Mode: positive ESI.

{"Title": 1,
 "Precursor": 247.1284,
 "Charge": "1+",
 "ms2": [[247.1287, 22, "precursor"], [230.1021, 24, "C10H16NO5+ (NH3 lost)"], [184.0970, 32, "C9H14NO3+ (CH5NO2 lost)"], [156.1020, 7, "C8H14NO2+ (C2H5NO3 lost)"], [130.0501, 23, "C5H8NO3+ (C5H11NO2 lost)"], [119.0897, 6], [118.0863, 95, "C5H12NO2+ (C5H7NO3 lost)"], [85.0285, 6, "C4H5O2+ (C6H14N2O3 lost)"], [84.0445, 44, "C4H6NO+ (C6H13NO4 lost)"], [73.0843, 5], [72.0810, 100, "C4H10N+ (C6H9NO5 lost)"]]}
Interpretation: Tentatively gamma-glutamylvaline, CC(C)C(NC(=O)CCC(N)C(=O)O)C(=O)O (C10H18N2O5, [M+H]+). Estimated probability 0.70. Observed at 0.6 min.
Structure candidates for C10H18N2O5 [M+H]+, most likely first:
gamma-glutamylvaline, CC(C)C(NC(=O)CCC(N)C(=O)O)C(=O)O, p=0.70
2-amino-5-[[(1S)-1-carboxybutyl]amino]-5-oxopentanoic acid, CCCC(NC(=O)CCC(N)C(=O)O)C(=O)O, p=0.04
something else, p=0.26

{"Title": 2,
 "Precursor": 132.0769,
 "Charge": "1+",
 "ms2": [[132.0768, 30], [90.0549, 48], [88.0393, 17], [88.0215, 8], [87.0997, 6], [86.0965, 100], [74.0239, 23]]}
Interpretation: The ion is C4H10N3O2+. Observed at 0.6 min.

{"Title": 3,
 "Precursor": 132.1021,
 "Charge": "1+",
 "ms2": [[90.0549, 47, "C3H8NO2+ (C3H6 lost)"], [88.0393, 17, "C3H6NO2+ (C3H8 lost)"], [88.0215, 9], [87.0997, 6], [86.0965, 100, "C5H12N+ (CH2O2 lost)"], [74.0239, 23, "C2H4NO2+ (C4H10 lost)"]]}
Interpretation: [M+H]+ of C6H13NO2; a weak lead is Leucine, CC(C)CC(N)C(=O)O or something close to it. Estimated probability 0.56. Observed at 0.6 min.
Structure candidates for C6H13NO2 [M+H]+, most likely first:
Leucine, CC(C)CC(N)C(=O)O, p=0.56
Isoleucine, CCC(C)C(N)C(=O)O, p=0.06
something else, p=0.38

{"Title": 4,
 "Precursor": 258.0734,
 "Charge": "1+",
 "ms2": [[214.1439, 10], [184.0736, 6, "C7H15KNO2+ (C2H2O3 lost)"], [134.0450, 8, "C4H8NO4+ (C5H9KO lost)"], [125.0001, 9, "C4H6KO2+ (C5H11NO3 lost)"], [105.1104, 6], [104.1070, 100, "C5H14NO+ (C4H3KO4 lost)"], [98.9841, 5, "C2H4KO2+ (C7H13NO3 lost)"], [86.0965, 10, "C5H12N+ (C4H5KO5 lost)"]]}
Interpretation: Tentatively pantothenic acid, CC(C)(CO)C(O)C(=O)NCCC(=O)O (C9H17NO5, [M+K]+). This ion alone may not settle the call. Estimated probability 0.58. Observed at 0.6 min.

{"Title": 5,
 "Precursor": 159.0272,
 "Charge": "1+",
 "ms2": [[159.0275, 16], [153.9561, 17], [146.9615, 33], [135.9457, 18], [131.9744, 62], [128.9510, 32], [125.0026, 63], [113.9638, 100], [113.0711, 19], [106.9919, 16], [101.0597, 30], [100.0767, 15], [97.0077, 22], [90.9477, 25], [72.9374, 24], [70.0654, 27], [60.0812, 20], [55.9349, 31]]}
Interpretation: Likely inorganic or metal-containing ion. This scan alone may not settle the call. Estimated probability 0.78. Observed at 0.6 min.

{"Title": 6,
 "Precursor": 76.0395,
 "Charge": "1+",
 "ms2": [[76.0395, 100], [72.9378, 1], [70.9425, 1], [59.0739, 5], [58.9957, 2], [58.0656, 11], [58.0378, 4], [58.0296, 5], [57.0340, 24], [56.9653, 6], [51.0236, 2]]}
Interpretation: The ion is C2H6NO2+. Observed at 0.6 min.

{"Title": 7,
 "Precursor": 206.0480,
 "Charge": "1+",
 "ms2": [[188.0404, 36], [166.0862, 18], [160.0427, 24, "C6H10NO2S+ (CH2O2 lost)"], [146.9819, 41], [146.0272, 100, "C5H8NO2S+ (C2H4O2 lost)"], [142.0517, 15], [142.0324, 89, "C6H8NOS+ (CH2O2 + H2O lost)"], [132.0116, 38, "C4H6NO2S+ (C3H6O2 lost)"], [130.0502, 33, "C5H8NO3+ (C2H4OS lost)"], [120.0809, 73], [114.0373, 34, "C5H8NS+ (C2H4O4 lost)"], [105.0004, 13, "C3H5O2S+ (C4H7NO2 lost)"], [104.1070, 18], [100.0215, 72, "C4H6NS+ (C3H6O4 lost)"], [86.0059, 22, "C3H4NS+ (C4H8O4 lost)"], [84.0809, 13, "C5H10N+ (C2H2O4S lost)"], [84.0445, 29, "C4H6NO+ (C3H6O3S lost)"], [76.0395, 20, "C2H6NO2+ (C5H6O2S lost)"]]}
Interpretation: C7H12NO4S+; most likely C7H11NO4S as [M+H]+. No structure assigned. Likely class: Carboxylic acids and derivatives. Estimated probability 0.76. Observed at 0.6 min.
Structure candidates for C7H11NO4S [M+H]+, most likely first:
CC(C(=O)O)C1NC(C(=O)O)CS1 (in silico), p=0.07
O=C(O)CCC1NC(C(=O)O)CS1 (in silico), p=0.07
something else, p=0.86

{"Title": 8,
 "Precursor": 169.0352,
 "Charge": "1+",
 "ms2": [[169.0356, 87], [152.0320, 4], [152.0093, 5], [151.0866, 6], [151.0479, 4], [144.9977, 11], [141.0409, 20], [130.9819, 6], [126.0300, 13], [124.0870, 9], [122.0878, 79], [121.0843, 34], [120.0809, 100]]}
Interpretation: Best ion formula, uncertain: C5H5N4O3+. Much of the strong signal is not assigned to this ion. Observed at 0.6 min.

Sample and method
Sample origin: Mus musculus
Instrument: Q-Exactive
Preparation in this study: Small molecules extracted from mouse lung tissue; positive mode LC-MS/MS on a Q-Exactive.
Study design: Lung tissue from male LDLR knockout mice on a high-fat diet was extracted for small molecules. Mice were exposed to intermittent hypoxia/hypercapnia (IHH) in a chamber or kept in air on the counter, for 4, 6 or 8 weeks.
Treatment: air control
Method: positive mode LC-MS/MS, Q-Exactive
Material: lung tissue
Latitude and longitude as deposited: 32.84 N, 117.26 W
Genotype: LDLR knockout
Time: 6 weeks
Setting: On counter
Medium: high-fat diet
Data set: Mouse Lung Tissue Extract
